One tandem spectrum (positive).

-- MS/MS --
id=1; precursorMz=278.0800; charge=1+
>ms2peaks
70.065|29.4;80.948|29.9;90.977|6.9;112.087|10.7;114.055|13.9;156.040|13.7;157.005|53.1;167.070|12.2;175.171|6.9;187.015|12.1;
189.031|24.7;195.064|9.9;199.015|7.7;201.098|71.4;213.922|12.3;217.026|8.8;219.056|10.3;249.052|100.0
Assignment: Fragments with one fitting formula: 114.055 C5H8NO2+, 70.065 C4H8N+. Commonly read as 70.065 (proline immonium), though other structures fit. Retention 0.8 min.

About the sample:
Source given for the study: environmental samples
Acquired on: Q Exactive
Preparation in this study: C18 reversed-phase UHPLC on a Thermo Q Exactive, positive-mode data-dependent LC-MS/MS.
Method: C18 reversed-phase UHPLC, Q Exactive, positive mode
Data set: EMP 500 Metabolomics
